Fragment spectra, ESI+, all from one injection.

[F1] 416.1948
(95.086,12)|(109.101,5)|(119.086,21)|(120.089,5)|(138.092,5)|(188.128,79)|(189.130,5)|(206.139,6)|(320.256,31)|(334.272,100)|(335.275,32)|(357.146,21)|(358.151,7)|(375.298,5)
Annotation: Small ions: 119.086 C9H11+, 109.101 C8H13+, 95.086 C7H11+. Observed at 11.0 min.

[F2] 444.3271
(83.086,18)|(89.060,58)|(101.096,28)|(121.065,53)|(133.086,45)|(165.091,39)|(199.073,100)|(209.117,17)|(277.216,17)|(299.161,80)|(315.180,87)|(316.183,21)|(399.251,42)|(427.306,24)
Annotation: Small ions: 133.086 C6H13O3+, 121.065 C8H9O+, 101.096 C6H13O+, 89.060 C4H9O2+, 83.086 C6H11+. Often a marker: 133.086 (polyethylene glycol unit), 89.060 (polyethylene glycol unit); isomers are possible. Observed at 10.4 min.

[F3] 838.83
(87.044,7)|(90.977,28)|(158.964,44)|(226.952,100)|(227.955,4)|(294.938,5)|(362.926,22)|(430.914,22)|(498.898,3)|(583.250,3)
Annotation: Likely salt cluster ion: C9H8O17F12P2Na7+. This scan alone may not settle the call. (p = 0.74). Observed at 12.3 min.

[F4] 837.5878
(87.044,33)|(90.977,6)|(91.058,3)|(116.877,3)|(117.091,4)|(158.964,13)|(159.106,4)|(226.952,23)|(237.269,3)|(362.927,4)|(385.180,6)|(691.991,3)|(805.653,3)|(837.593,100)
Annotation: Small ions: 117.091 C6H13O2+, 87.044 C4H7O2+. Observed at 11.8 min.

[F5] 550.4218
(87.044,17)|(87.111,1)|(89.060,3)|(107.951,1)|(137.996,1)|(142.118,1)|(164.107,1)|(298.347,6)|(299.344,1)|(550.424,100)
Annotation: Small ions: 89.060 C4H9O2+, 87.044 C4H7O2+. Often a marker: 89.060 (polyethylene glycol unit); isomers are possible. Observed at 12.5 min.

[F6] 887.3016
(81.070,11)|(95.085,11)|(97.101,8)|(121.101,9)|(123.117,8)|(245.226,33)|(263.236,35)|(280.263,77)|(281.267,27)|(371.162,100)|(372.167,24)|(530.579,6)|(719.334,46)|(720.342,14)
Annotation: Small ions: 123.117 C9H15+, 121.101 C9H13+, 97.101 C7H13+, 95.085 C7H11+, 81.070 C6H9+. Observed at 11.3 min.

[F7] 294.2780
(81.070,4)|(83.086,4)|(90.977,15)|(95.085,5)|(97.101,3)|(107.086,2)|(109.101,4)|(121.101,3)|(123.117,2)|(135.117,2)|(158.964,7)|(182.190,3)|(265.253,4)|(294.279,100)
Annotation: Small ions: 135.117 C10H15+, 123.117 C9H15+, 121.101 C9H13+, 109.101 C8H13+, 107.086 C8H11+, 97.101 C7H13+, 95.085 C7H11+, 83.086 C6H11+, 81.070 C6H9+. Observed at 11.4 min.

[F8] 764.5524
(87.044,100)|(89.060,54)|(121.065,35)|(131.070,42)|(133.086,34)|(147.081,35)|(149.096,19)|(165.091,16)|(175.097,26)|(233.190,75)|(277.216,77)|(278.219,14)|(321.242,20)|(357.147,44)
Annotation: Small ions: 149.096 C10H13O+, 133.086 C6H13O3+, 131.070 C6H11O3+, 121.065 C8H9O+, 89.060 C4H9O2+, 87.044 C4H7O2+. Often a marker: 133.086 (polyethylene glycol unit), 89.060 (polyethylene glycol unit); isomers are possible. Observed at 10.9 min.

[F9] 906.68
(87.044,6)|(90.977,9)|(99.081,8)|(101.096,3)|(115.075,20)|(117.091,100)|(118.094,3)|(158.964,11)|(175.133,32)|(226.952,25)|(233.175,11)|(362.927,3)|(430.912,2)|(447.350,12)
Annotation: Small ions: 117.091 C6H13O2+, 99.081 C6H11O+, 87.044 C4H7O2+. Observed at 10.4 min.

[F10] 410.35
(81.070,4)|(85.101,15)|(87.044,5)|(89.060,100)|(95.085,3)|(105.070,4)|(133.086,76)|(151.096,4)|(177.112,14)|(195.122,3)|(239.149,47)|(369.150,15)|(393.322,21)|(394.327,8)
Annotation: Small ions: 133.086 C6H13O3+, 89.060 C4H9O2+, 85.101 C6H13+. Often a marker: 133.086 (polyethylene glycol unit), 89.060 (polyethylene glycol unit); isomers are possible. Observed at 10.7 min.

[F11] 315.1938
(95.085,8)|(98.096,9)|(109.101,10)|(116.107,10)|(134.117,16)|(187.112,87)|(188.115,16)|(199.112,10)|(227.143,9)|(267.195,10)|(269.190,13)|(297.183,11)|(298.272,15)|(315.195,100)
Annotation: Small ions: 134.117 C6H16NO2+, 116.107 C6H14NO+, 109.101 C8H13+, 98.096 C6H12N+, 95.085 C7H11+. Observed at 10.2 min.

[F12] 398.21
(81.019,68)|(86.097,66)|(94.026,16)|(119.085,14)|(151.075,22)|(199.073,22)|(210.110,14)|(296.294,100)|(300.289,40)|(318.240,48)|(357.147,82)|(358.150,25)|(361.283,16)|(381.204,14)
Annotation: Small ions: 119.085 C9H11+, 86.097 C5H12N+. Often a marker: 86.097 (leucine or isoleucine immonium); isomers are possible. Observed at 10.2 min.

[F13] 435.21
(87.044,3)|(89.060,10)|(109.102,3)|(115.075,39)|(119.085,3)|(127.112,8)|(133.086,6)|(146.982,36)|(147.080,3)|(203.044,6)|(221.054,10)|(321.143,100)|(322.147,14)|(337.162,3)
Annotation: Small ions: 115.075 C6H11O2+, 89.060 C4H9O2+. Observed at 10.2 min.

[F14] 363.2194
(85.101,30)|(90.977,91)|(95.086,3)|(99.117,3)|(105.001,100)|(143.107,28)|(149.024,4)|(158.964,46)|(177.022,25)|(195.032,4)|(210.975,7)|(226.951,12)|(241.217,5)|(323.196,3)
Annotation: Small ions: 143.107 C8H15O2+, 85.101 C6H13+. Observed at 10.5 min.

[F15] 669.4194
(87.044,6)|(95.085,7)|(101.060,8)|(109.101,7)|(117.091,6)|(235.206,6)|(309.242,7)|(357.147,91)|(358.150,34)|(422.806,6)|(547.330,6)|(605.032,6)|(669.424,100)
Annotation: Small ions: 117.091 C6H13O2+, 109.101 C8H13+, 95.085 C7H11+, 87.044 C4H7O2+. Observed at 10.4 min.

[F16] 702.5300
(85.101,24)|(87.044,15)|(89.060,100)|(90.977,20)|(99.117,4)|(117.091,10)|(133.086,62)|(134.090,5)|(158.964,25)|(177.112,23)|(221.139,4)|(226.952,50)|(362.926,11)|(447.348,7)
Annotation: Small ions: 133.086 C6H13O3+, 117.091 C6H13O2+, 89.060 C4H9O2+, 87.044 C4H7O2+, 85.101 C6H13+. Often a marker: 133.086 (polyethylene glycol unit), 89.060 (polyethylene glycol unit); isomers are possible. Observed at 10.8 min.

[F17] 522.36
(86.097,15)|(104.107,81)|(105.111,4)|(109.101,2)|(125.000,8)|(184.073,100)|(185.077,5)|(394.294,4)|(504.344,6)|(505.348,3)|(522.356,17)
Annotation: Small ions: 104.107 C5H14NO+, 86.097 C5H12N+. Often a marker: 104.107 (choline); isomers are possible. Observed at 10.3 min.

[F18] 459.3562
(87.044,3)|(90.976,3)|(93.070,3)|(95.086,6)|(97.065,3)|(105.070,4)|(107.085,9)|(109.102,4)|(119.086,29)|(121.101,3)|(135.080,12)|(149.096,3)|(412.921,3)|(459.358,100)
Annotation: Small ions: 149.096 C10H13O+, 135.080 C9H11O+, 121.101 C9H13+, 119.086 C9H11+, 109.102 C8H13+, 107.085 C8H11+, 105.070 C8H9+, 97.065 C6H9O+, 95.086 C7H11+, 93.070 C7H9+, 87.044 C4H7O2+. Observed at 10.3 min.

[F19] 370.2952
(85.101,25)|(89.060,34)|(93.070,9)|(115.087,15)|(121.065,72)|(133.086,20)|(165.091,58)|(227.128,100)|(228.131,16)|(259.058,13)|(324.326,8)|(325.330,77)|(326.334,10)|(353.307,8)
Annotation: Small ions: 133.086 C6H13O3+, 121.065 C8H9O+, 115.087 C5H11N2O+, 93.070 C7H9+, 89.060 C4H9O2+, 85.101 C6H13+. Often a marker: 133.086 (polyethylene glycol unit), 89.060 (polyethylene glycol unit); isomers are possible. Observed at 10.7 min.

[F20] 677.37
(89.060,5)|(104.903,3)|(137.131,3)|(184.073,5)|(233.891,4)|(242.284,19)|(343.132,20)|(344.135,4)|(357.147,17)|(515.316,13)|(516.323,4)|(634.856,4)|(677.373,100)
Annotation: Small ions: 89.060 C4H9O2+. Often a marker: 89.060 (polyethylene glycol unit); isomers are possible. Observed at 10.1 min.

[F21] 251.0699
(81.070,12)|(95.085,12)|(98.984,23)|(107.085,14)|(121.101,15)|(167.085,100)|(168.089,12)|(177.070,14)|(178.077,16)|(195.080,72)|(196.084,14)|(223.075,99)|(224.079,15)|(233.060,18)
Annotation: Small ions: 107.085 C8H11+, 95.085 C7H11+, 81.070 C6H9+. Observed at 10.2 min.

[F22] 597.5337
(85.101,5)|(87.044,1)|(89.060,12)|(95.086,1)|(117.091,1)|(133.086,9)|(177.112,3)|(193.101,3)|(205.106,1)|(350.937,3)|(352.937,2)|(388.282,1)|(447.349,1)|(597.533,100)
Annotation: Small ions: 133.086 C6H13O3+, 117.091 C6H13O2+, 95.086 C7H11+, 89.060 C4H9O2+, 87.044 C4H7O2+, 85.101 C6H13+. Often a marker: 133.086 (polyethylene glycol unit), 89.060 (polyethylene glycol unit); isomers are possible. Observed at 11.0 min.

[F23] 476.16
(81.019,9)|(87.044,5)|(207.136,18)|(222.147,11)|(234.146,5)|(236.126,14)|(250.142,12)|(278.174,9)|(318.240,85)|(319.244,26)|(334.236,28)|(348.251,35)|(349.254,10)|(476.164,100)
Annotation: Small ions: 87.044 C4H7O2+. Observed at 10.6 min.

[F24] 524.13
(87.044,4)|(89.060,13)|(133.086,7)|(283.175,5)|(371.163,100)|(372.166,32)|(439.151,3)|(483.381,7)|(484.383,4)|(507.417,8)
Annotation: Small ions: 133.086 C6H13O3+, 89.060 C4H9O2+. Observed at 11.4 min.

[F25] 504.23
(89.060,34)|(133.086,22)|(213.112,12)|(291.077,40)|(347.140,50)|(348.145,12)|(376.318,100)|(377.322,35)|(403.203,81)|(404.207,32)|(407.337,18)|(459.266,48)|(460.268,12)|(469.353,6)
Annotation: Small ions: 133.086 C6H13O3+, 89.060 C4H9O2+. Often a marker: 133.086 (polyethylene glycol unit), 89.060 (polyethylene glycol unit); isomers are possible. Observed at 11.3 min.

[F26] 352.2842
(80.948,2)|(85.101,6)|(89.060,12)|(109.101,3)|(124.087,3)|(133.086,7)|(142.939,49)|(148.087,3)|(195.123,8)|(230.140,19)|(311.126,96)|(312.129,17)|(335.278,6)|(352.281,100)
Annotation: Small ions: 89.060 C4H9O2+, 85.101 C6H13+. Observed at 10.1 min.

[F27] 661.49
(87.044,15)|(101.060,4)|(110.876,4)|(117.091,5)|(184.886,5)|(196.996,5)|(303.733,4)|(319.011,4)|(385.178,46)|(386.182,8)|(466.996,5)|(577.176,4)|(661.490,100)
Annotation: Small ions: 117.091 C6H13O2+, 101.060 C5H9O2+, 87.044 C4H7O2+. Observed at 11.9 min.

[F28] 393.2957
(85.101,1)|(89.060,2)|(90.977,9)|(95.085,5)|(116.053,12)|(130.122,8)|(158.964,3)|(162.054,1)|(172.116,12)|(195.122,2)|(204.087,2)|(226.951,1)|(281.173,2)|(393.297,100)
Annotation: Small ions: 95.085 C7H11+, 89.060 C4H9O2+, 85.101 C6H13+. Often a marker: 89.060 (polyethylene glycol unit); isomers are possible. Observed at 11.9 min.

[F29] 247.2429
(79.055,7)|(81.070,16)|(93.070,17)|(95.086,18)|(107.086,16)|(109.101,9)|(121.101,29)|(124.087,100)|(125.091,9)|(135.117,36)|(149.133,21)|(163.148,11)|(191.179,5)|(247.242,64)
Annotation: Small ions: 163.148 C12H19+, 149.133 C11H17+, 135.117 C10H15+, 121.101 C9H13+, 109.101 C8H13+, 107.086 C8H11+, 95.086 C7H11+, 93.070 C7H9+, 81.070 C6H9+, 79.055 C6H7+. Observed at 11.3 min.

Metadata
Source given for the study: environmental samples
Instrument: Q Exactive
Preparation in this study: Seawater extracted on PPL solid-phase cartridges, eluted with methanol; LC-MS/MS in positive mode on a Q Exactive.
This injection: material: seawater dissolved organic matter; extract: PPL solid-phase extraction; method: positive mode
Data set: Marine DOM Hawaii K-Bay Survey
MassIVE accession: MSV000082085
